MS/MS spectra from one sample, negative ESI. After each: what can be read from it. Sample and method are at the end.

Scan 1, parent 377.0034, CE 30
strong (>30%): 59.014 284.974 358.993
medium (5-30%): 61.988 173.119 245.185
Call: Neutral losses: H2O to 358.993. No confident formula. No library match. The spectrum may be mixed. Observed at 50 s.

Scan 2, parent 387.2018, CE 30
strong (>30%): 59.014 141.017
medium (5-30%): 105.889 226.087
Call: Best ion formula, uncertain: C19H31O8-. The spectrum may be mixed. Observed at 50 s.
Peak assignments: 59.014: C2H3O2-

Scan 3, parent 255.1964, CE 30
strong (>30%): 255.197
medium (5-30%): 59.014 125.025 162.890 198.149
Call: Best ion formula, uncertain: C15H27O3-. The spectrum may be mixed. Observed at 50 s.

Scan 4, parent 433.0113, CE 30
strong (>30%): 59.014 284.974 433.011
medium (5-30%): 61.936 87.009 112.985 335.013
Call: No confident formula. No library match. The spectrum may be mixed. Observed at 50 s.

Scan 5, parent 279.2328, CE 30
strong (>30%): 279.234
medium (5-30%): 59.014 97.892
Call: Best ion formula, uncertain: C18H31O2-. A better scan would help confirm this. The spectrum may be mixed. Observed at 51 s.
Peak assignments: 279.234: precursor; 59.014: C2H3O2-

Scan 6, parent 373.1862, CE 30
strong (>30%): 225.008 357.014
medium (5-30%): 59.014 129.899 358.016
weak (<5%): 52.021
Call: Best ion formula, uncertain: C18H29O8-. Another ion of the same compound would help confirm this. Much of the strong signal is not assigned to this ion. The spectrum may be mixed. Observed at 51 s.

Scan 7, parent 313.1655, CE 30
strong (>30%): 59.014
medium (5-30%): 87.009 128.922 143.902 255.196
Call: Best ion formula, uncertain: C16H25O6-. The spectrum may be mixed. Observed at 51 s.
Peak assignments: 87.009: C3H3O3-; 59.014: C2H3O2-

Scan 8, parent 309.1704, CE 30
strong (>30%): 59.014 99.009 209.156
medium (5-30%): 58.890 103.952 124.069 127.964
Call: Best ion formula, uncertain: C17H25O5-. A better scan would help confirm this. Observed at 51 s.

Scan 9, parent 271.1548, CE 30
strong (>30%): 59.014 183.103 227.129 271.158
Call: Likely formula C14H24O5 ([M-H]-, ion C14H23O5-). The spectrum may be mixed. Observed at 51 s.
Peak assignments: 271.158: precursor; 227.129: C12H19O4- (C2H4O lost); 183.103: C10H15O3- (C4H8O2 lost); 59.014: C2H3O2-

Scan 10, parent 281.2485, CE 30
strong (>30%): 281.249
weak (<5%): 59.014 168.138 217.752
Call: The ion is C18H33O2-. A better scan would help confirm this. Observed at 52 s.

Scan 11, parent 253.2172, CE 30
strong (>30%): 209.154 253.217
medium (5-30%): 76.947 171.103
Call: Likely formula C16H30O2 ([M-H]-, ion C16H29O2-). The spectrum may be mixed. Observed at 52 s.
Peak assignments: 253.217: precursor; 209.154: C13H21O2- (C3H8 lost)

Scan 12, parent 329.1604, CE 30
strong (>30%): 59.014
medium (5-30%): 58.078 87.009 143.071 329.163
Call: Best ion formula, uncertain: C16H25O7-. A better scan would help confirm this. The spectrum may be mixed. Observed at 52 s.
Peak assignments: 329.163: precursor; 143.071: C7H11O3- (C9H14O4 lost); 87.009: C3H3O3-; 59.014: C2H3O2-

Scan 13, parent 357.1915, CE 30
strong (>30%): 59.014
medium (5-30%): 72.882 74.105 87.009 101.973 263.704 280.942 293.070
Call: Best ion formula, uncertain: C18H29O7-. The spectrum may be mixed. Observed at 52 s.
Peak assignments: 87.009: C3H3O3-; 59.014: C2H3O2-

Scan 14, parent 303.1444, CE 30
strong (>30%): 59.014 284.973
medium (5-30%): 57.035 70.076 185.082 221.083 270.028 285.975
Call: Best ion formula, uncertain: C14H23O7-. A better scan would help confirm this. The spectrum may be mixed. Observed at 52 s.

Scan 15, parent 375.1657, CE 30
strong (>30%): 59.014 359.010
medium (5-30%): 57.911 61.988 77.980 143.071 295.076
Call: Best ion formula, uncertain: C17H27O9-. A better scan would help confirm this. The spectrum may be mixed. Observed at 53 s.

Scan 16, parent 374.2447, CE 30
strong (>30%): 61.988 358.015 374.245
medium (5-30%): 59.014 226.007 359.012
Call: Reads as magnesium adduct ion (MgC17H38N2O3S-). The spectrum may be mixed. Observed at 53 s.

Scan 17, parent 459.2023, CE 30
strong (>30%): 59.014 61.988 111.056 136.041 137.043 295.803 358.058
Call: Best ion formula, uncertain: C25H31O8-. A better scan would help confirm this. Much of the strong signal is not assigned to this ion. The spectrum may be mixed. Observed at 53 s.

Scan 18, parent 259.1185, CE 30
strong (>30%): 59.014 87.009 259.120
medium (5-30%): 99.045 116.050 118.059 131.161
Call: Likely formula C11H18O4 ([M+HCOO]-, ion C12H19O6-). Observed at 53 s.
Peak assignments: 259.120: precursor; 99.045: C5H7O2- (C7H12O4 lost); 87.009: C3H3O3- (C9H16O3 lost); 59.014: C2H3O2-

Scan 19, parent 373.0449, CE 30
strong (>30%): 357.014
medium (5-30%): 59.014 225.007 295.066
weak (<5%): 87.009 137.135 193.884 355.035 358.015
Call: Candidate ion formulas, none certain: C12H13N4O8S- 0.30. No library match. Observed at 53 s.

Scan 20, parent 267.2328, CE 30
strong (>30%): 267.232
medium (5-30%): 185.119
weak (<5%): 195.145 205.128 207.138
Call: Best ion formula, uncertain: C17H31O2-. A better scan would help confirm this. Observed at 53 s.

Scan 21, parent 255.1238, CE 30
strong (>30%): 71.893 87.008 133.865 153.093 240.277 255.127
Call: Best ion formula, uncertain: C13H19O5-. A better scan would help confirm this. The spectrum may be mixed. Observed at 53 s.

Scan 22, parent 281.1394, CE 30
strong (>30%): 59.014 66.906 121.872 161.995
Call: Best ion formula, uncertain: C15H21O5-. Another ion of the same compound would help confirm this. The spectrum may be mixed. Observed at 53 s.

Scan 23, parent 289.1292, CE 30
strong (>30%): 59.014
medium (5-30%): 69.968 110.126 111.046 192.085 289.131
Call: Best ion formula, uncertain: C13H21O7-. Observed at 54 s.
Peak assignments: 289.131: precursor; 111.046: C6H7O2- (C7H14O5 lost); 59.014: C2H3O2-

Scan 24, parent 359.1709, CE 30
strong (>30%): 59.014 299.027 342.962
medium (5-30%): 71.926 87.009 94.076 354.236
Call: The ion is C17H27O8-. A better scan would help confirm this. The spectrum may be mixed. Observed at 54 s.
Peak assignments: 87.009: C3H3O3-; 59.014: C2H3O2-

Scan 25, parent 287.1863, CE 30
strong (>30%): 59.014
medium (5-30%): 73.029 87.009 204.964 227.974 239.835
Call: The ion is C15H27O5-. A better scan would help confirm this. The spectrum may be mixed. Observed at 54 s.
Peak assignments: 87.009: C3H3O3-; 73.029: C3H5O2-; 59.014: C2H3O2-

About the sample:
Instrument: Thermo Orbitrap ID-X Tribrid
Study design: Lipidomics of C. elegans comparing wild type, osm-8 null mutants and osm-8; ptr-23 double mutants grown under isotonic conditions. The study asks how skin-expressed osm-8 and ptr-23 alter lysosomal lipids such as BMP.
Sample: run type: pooled QC; method: negative mode lipidomics, C18; chromatography: Reversed phase; Thermo Accucore Vanquish C18+ UHPLC (100 x 2.1mm, 1.5um); material: Worms
Title: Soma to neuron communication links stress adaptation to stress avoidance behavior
